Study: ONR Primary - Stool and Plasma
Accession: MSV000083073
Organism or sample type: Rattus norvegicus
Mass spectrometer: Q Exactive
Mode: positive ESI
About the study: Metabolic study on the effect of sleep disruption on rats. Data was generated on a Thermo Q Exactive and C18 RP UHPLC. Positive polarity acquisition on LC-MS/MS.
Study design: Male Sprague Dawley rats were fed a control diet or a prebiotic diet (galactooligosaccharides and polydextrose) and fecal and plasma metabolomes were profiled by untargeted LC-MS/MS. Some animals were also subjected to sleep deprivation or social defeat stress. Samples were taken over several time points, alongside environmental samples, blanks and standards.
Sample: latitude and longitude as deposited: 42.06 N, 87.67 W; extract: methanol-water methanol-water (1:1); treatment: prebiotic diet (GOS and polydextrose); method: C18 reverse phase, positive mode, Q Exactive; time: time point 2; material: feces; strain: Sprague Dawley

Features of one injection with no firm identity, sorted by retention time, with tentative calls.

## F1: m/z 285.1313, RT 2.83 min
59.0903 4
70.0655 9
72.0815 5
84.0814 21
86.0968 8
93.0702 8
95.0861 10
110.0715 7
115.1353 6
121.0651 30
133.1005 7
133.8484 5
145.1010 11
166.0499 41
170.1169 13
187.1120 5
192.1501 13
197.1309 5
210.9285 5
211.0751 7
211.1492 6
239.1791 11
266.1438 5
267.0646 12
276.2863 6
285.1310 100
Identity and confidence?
By mass alone: 145.1010 C11H13+, 121.0651 C8H9O+, 110.0715 C5H8N3+, 95.0861 C7H11+, 93.0702 C7H9+, 86.0968 C5H12N+, 84.0814 C5H10N+, 72.0815 C4H10N+, 70.0655 C4H8N+. No formula scored well. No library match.

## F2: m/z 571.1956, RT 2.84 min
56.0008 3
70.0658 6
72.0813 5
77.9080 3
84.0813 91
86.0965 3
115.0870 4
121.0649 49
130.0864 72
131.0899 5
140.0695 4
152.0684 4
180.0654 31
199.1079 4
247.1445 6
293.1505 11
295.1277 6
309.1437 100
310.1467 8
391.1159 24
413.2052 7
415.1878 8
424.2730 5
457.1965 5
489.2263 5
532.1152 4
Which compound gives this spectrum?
By mass alone: 130.0864 C6H12NO2+, 121.0649 C8H9O+, 84.0813 C5H10N+, 72.0813 C4H10N+, 70.0658 C4H8N+. No formula scored well. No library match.

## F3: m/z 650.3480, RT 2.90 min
95.9627 7
121.0650 31 C8H9O+
251.8553 7
266.1123 11
296.1217 10 C11H19N3NaO5+
337.1487 8
348.1640 14
378.1748 13
394.1698 51
406.1723 8 C18H24N5O6+
424.1782 62
461.2477 20
491.2576 16
537.2587 35
620.3382 12 C27H47N7NaO8+ (CH2O lost)
650.3488 100 C28H49N7NaO9+ (precursor)
What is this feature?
Ion C28H49N7NaO9+, likely [M+Na]+ of C28H49N7O9; structure open. This ion alone may not settle the call. (p = 0.89)
